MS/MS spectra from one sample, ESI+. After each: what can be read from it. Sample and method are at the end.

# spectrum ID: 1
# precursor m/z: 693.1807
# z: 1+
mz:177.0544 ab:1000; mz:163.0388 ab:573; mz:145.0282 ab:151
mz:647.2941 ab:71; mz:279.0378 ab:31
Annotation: Tentatively COc1cc(C=CC(=O)OC2C(OC(=O)C=Cc3ccc(O)c(O)c3)CC(O)(C(=O)O)CC2OC(=O)C=Cc2ccc(O)c(O)c2)ccc1O or a related isomer (C35H32O15, [M+H]+). Likely class: Organooxygen compounds. (p = 0.53). tR 5.5 min.
Annotated peaks: 177.0544 = C10H9O3+; 163.0388 = C9H7O3+; 145.0282 = C9H5O2+
Possible structures for C35H32O15 [M+H]+ (probability): COc1cc(C=CC(=O)OC2C(OC(=O)C=Cc3ccc(O)c(O)c3)CC(O)(C(=O)O)CC2OC(=O)C=Cc2ccc(O)c(O)c2)ccc1O (0.36); COc1cc(C=CC(=O)OC2CC(O)(C(=O)O)CC(OC(=O)C=Cc3ccc(O)c(O)c3)C2OC(=O)C=Cc2ccc(O)c(O)c2)ccc1O (in silico) (0.09); other (0.55)

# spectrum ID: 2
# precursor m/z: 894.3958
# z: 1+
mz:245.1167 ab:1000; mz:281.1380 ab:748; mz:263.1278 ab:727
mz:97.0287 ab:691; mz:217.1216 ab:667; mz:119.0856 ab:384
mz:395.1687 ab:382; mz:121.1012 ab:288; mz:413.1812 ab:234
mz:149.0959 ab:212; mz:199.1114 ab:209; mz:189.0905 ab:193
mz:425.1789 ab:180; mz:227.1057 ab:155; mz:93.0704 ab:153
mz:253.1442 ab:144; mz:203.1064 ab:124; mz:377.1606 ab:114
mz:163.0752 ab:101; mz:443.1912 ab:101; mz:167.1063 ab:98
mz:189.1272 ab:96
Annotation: Small ions: 149.0959 C10H13O+, 121.1012 C9H13+, 119.0856 C9H11+, 97.0287 C5H5O2+, 93.0704 C7H9+. tR 5.0 min.

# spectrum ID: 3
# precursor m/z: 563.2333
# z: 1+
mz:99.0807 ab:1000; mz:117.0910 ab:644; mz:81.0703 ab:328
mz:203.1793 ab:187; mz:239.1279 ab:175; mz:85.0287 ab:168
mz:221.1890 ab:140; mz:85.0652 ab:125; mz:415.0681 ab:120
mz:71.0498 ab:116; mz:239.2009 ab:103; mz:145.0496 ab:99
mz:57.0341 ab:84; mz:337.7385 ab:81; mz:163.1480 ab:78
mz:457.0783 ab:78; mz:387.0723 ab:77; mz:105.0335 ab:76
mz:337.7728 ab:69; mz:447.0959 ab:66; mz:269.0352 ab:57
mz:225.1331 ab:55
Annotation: Mass differences fit C12H20O10 to 239.1279. Ranked ion formulas (unconfirmed): C25H39O14+, score 0.73. The first would be C25H38O14 as [M+H]+. Assuming C25H39O14+: assigned ions: 239.2009 C15H27O2+, 239.1279 C13H19O4+, 225.1331 C9H21O6+, 221.1890 C15H25O+, 203.1793 C15H23+, 163.1480 C12H19+, 145.0496 C6H9O4+, 117.0910 C6H13O2+, 105.0335 C7H5O+, 99.0807 C6H11O+, 85.0652 C5H9O+, 85.0287 C4H5O2+, 81.0703 C6H9+, 71.0498 C4H7O+, 57.0341 C3H5O+. tR 4.8 min.

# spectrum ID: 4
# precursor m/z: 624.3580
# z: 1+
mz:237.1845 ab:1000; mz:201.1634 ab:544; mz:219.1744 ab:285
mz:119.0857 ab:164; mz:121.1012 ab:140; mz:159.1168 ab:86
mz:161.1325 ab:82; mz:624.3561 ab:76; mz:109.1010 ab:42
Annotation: Tentative composition C29H54NO13+. A better scan would help confirm this. (p = 0.89). tR 4.4 min.
Annotated peaks: 624.3561 = C29H54NO13+ precursor; 237.1845 = C15H25O2+; 219.1744 = C15H23O+; 201.1634 = C15H21+; 161.1325 = C12H17+; 159.1168 = C12H15+; 121.1012 = C9H13+; 119.0857 = C9H11+; 109.1010 = C8H13+

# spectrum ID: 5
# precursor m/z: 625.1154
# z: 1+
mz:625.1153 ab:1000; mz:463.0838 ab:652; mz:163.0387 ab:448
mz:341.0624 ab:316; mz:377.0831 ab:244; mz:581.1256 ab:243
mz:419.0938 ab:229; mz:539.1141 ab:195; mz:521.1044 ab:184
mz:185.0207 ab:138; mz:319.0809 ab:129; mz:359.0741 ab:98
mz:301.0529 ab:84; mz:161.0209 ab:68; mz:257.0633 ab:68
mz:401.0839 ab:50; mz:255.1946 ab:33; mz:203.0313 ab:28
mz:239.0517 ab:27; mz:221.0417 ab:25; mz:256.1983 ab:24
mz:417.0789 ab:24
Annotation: Tentatively O=C(O)CC(=O)OC1(C(=O)O)CC(OC(=O)C=Cc2ccc(O)c(O)c2)C(O)C(OC(=O)C=Cc2ccc(O)c(O)c2)C1 or a related isomer (C28H26O15, [M+Na]+). Likely class: Carboxylic acids and derivatives. (p = 0.52). tR 5.1 min.
Annotated peaks: 625.1153 = C28H26NaO15+ precursor; 581.1256 = C27H26NaO13+ loss of CO2; 521.1044 = C25H22NaO11+; 463.0838 = C19H20NaO12+; 419.0938 = C18H20NaO10+; 401.0839 = C18H18NaO9+; 377.0831 = C16H18NaO9+; 359.0741 = C16H16NaO8+; 341.0624 = C16H14NaO7+; 319.0809 = C16H15O7+; 301.0529 = C10H14NaO9+; 257.0633 = C9H14NaO7+; 239.0517 = C9H12NaO6+; 203.0313 = C9H8NaO4+; 185.0207 = C9H6NaO3+; 163.0387 = C9H7O3+; 161.0209 = C7H6NaO3+

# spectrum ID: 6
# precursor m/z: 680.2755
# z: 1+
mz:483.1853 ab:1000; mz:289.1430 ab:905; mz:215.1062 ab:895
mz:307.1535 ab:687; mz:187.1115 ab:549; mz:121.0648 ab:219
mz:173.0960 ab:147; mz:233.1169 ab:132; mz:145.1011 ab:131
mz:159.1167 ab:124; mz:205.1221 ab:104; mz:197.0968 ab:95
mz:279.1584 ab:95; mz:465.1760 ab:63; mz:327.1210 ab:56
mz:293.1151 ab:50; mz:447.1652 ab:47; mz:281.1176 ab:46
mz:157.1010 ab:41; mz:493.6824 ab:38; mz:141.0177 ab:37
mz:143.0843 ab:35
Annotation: Tentative composition C29H46NO17+. (p = 0.63). tR 4.7 min.
Annotated peaks: 483.1853 = C23H31O11+; 307.1535 = C17H23O5+; 289.1430 = C17H21O4+; 281.1176 = C18H17O3+; 279.1584 = C16H23O4+; 233.1169 = C14H17O3+; 215.1062 = C14H15O2+; 205.1221 = C13H17O2+; 197.0968 = C14H13O+; 187.1115 = C13H15O+; 173.0960 = C12H13O+; 159.1167 = C12H15+; 157.1010 = C12H13+; 145.1011 = C11H13+; 121.0648 = C8H9O+

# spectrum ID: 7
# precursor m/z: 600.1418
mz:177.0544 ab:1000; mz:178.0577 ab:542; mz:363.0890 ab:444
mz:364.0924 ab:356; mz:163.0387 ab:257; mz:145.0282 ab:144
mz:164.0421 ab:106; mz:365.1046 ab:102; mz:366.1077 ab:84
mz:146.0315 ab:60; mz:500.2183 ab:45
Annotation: Tentative composition C29H27O14+. The selected precursor is its M+1 isotope peak. tR 5.7 min.

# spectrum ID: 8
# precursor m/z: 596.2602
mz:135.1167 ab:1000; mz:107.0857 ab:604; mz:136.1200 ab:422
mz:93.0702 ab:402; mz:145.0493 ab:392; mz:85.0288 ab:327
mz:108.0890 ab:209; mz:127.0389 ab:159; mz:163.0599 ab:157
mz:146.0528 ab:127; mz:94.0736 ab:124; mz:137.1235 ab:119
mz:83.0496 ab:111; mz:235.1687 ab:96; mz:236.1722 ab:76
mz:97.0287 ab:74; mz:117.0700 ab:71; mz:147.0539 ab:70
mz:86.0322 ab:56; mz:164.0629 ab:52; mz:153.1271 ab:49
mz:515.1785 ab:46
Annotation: Small ions: 145.0493 C6H9O4+, 135.1167 C10H15+, 127.0389 C6H7O3+, 117.0700 C9H9+, 107.0857 C8H11+, 97.0287 C5H5O2+, 93.0702 C7H9+, 85.0288 C4H5O2+, 83.0496 C5H7O+. tR 5.7 min.

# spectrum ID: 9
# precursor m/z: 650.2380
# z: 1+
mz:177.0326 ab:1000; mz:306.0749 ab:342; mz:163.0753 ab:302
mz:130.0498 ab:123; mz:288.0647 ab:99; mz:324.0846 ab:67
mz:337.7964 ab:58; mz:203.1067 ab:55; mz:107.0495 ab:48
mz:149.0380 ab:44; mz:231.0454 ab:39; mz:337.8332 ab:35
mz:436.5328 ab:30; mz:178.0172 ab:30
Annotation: Small ions: 130.0498 C5H8NO3+. Ranked ion formulas (unconfirmed): C30H40N3O11S+, score 0.08. tR 5.6 min.

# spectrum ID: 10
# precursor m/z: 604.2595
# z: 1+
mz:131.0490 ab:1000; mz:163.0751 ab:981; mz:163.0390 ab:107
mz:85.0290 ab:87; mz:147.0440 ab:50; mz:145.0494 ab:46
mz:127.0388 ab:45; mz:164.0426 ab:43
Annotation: Tentative composition C27H42NO14+. (p = 0.86). tR 5.5 min.
Annotated peaks: 163.0751 = C10H11O2+; 163.0390 = C9H7O3+; 147.0440 = C9H7O2+; 145.0494 = C6H9O4+; 131.0490 = C9H7O+; 127.0388 = C6H7O3+; 85.0290 = C4H5O2+

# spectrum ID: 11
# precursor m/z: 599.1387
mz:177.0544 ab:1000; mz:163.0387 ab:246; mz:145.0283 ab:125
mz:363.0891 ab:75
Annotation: Tentative composition C29H27O14+. (p = 0.73). tR 5.7 min.
Annotated peaks: 177.0544 = C10H9O3+; 163.0387 = C9H7O3+; 145.0283 = C9H5O2+

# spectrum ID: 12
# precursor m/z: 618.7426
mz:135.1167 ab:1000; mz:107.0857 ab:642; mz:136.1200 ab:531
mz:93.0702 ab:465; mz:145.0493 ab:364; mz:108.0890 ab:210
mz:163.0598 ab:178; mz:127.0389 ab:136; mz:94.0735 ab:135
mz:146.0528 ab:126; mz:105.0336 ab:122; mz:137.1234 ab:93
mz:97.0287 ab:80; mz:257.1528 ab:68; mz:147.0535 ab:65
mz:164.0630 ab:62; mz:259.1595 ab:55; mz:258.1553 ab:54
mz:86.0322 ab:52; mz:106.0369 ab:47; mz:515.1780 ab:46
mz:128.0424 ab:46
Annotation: Small ions: 145.0493 C6H9O4+, 135.1167 C10H15+, 127.0389 C6H7O3+, 107.0857 C8H11+, 97.0287 C5H5O2+, 93.0702 C7H9+. tR 5.9 min.

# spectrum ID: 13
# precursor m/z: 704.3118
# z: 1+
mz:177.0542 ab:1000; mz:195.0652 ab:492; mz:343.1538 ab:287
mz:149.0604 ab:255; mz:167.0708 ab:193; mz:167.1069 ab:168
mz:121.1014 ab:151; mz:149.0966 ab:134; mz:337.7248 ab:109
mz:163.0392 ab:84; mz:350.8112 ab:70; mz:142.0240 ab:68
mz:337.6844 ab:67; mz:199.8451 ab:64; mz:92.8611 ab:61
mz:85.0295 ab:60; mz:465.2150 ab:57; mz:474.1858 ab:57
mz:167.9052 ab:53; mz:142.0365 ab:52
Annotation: Tentative composition C32H50NO16+. (p = 0.73). tR 5.0 min.
Annotated peaks: 343.1538 = C20H23O5+; 195.0652 = C10H11O4+; 177.0542 = C10H9O3+; 167.1069 = C10H15O2+; 167.0708 = C9H11O3+; 163.0392 = C9H7O3+; 149.0966 = C10H13O+; 149.0604 = C9H9O2+; 121.1014 = C9H13+

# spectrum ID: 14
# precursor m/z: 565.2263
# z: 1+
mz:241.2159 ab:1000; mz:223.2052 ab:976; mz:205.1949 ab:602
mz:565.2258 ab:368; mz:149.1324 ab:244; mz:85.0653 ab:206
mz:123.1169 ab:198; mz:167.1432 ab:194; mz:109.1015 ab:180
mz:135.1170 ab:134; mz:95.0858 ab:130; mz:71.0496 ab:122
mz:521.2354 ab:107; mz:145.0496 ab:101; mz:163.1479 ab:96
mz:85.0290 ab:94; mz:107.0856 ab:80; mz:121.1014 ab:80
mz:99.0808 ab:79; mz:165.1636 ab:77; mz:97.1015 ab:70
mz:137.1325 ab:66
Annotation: Tentative composition C26H38NaO12+. A better scan would help confirm this. (p = 0.59). tR 5.4 min.
Annotated peaks: 565.2258 = C26H38NaO12+ precursor; 521.2354 = C25H38NaO10+ loss of CO2; 241.2159 = C15H29O2+; 223.2052 = C15H27O+; 205.1949 = C15H25+; 167.1432 = C11H19O+; 165.1636 = C12H21+; 163.1479 = C12H19+; 149.1324 = C11H17+; 145.0496 = C6H9O4+; 137.1325 = C10H17+; 135.1170 = C10H15+; 123.1169 = C9H15+; 121.1014 = C9H13+; 109.1015 = C8H13+; 107.0856 = C8H11+; 99.0808 = C6H11O+; 97.1015 = C7H13+; 95.0858 = C7H11+; 85.0653 = C5H9O+; 85.0290 = C4H5O2+; 71.0496 = C4H7O+

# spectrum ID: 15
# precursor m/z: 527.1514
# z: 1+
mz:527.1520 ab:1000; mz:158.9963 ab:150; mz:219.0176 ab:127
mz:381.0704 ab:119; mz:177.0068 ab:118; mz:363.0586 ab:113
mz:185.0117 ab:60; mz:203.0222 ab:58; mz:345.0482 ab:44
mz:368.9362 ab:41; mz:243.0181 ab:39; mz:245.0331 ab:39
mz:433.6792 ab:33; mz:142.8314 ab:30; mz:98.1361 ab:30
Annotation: Composition C22H32KO12+; not identified further. Another ion of the same compound would help confirm this. tR 4.6 min.

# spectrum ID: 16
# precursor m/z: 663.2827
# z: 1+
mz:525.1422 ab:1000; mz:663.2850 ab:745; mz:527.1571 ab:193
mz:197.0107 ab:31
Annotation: Tentative composition C28H48NaO16+. (p = 0.89). tR 4.7 min.
Annotated peaks: 663.2850 = C28H48NaO16+ precursor; 527.1571 = C18H32NaO16+; 525.1422 = C18H30NaO16+

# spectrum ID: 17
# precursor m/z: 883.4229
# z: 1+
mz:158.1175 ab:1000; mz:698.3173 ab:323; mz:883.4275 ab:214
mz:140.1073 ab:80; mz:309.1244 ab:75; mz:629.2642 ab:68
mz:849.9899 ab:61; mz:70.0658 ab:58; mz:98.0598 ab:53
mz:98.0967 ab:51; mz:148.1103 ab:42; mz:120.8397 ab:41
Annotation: Small ions: 158.1175 C8H16NO2+, 140.1073 C8H14NO+, 98.0967 C6H12N+, 98.0598 C5H8NO+. tR 5.1 min.

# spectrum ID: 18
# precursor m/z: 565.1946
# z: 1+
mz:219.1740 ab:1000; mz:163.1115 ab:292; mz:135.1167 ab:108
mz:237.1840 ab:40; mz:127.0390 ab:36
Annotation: Small ions: 163.1115 C11H15O+, 135.1167 C10H15+. tR 5.9 min.

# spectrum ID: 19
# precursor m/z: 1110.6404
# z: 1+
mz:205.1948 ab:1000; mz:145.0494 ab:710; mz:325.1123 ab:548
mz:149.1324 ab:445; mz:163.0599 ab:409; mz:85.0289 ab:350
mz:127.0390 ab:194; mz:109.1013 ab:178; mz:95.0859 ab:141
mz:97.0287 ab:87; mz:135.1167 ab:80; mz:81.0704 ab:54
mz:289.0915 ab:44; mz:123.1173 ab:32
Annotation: Tentative composition C54H96NO22+. (p = 0.51). tR 6.1 min.
Annotated peaks: 325.1123 = C12H21O10+; 289.0915 = C12H17O8+; 205.1948 = C15H25+; 163.0599 = C6H11O5+; 149.1324 = C11H17+; 145.0494 = C6H9O4+; 135.1167 = C10H15+; 127.0390 = C6H7O3+; 109.1013 = C8H13+; 97.0287 = C5H5O2+; 95.0859 = C7H11+; 85.0289 = C4H5O2+; 81.0704 = C6H9+

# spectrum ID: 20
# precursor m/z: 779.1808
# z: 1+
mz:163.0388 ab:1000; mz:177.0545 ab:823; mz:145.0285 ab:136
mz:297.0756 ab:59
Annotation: Tentative composition C38H35O18+. (p = 0.73). tR 5.7 min.
Annotated peaks: 297.0756 = C17H13O5+; 177.0545 = C10H9O3+; 163.0388 = C9H7O3+; 145.0285 = C9H5O2+

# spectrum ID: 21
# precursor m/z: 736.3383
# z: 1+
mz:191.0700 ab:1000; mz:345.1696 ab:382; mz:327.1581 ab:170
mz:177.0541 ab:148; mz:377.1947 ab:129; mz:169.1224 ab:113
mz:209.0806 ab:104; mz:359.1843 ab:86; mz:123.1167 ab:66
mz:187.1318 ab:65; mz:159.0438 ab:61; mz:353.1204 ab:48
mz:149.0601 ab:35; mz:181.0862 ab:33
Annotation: Ion C33H54NO17+, likely [M+NH4]+ of C33H50O17; structure open. A better scan would help confirm this. (p = 0.76). tR 5.3 min.
Annotated peaks: 377.1947 = C21H29O6+; 359.1843 = C21H27O5+; 345.1696 = C20H25O5+; 327.1581 = C20H23O4+; 209.0806 = C11H13O4+; 191.0700 = C11H11O3+; 177.0541 = C10H9O3+; 169.1224 = C10H17O2+; 159.0438 = C10H7O2+; 123.1167 = C9H15+

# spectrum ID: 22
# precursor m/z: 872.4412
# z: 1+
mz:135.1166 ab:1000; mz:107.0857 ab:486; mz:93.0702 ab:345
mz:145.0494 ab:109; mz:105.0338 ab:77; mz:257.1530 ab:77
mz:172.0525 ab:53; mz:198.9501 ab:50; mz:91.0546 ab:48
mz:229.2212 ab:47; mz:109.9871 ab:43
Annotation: Small ions: 145.0494 C6H9O4+, 135.1166 C10H15+, 107.0857 C8H11+, 93.0702 C7H9+. tR 5.9 min.

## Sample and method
Organism: Gardenia jasminoides
Instrument: Orbitrap Fusion
Study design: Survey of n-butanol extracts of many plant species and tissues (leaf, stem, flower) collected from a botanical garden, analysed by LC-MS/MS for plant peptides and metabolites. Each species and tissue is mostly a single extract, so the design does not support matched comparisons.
Setting: botanical garden, adult live plants
Material: flower
Study: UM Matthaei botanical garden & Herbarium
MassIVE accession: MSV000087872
